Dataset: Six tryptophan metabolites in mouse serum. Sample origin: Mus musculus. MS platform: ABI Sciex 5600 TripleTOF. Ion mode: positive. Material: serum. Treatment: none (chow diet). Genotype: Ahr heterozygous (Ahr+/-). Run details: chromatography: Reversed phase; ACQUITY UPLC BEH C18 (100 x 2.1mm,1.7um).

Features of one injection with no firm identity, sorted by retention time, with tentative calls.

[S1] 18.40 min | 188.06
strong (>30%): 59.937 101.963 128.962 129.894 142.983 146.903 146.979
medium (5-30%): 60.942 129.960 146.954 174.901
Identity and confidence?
Reads as inorganic or metal-containing ion. This scan alone may not settle the call. (p = 0.78)

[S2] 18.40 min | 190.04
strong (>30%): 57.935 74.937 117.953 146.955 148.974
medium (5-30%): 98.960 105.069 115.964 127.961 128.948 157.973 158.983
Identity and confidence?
Reads as inorganic or metal-containing ion. This scan alone may not settle the call. (p = 0.78)

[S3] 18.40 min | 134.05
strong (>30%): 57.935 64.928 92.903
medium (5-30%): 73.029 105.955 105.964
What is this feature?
Reads as inorganic or metal-containing ion. (p = 0.80)

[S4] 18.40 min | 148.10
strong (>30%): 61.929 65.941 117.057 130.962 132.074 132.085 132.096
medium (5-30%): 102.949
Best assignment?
Reads as inorganic or metal-containing ion. This scan alone may not settle the call. (p = 0.78)

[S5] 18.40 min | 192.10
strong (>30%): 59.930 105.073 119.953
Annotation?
Reads as inorganic or metal-containing ion. This scan alone may not settle the call. (p = 0.78)

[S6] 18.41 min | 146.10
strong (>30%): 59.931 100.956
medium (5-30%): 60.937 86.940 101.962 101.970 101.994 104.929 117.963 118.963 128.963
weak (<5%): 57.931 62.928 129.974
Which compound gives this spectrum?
Reads as inorganic or metal-containing ion. (p = 0.80)

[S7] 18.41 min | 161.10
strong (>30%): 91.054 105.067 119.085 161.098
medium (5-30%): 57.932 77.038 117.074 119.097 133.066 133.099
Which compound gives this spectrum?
Formula: undetermined. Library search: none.

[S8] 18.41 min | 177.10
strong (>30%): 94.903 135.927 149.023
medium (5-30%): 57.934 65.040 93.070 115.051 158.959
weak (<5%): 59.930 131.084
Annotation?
Small ions: 93.070 C7H9+. Formula: undetermined. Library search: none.
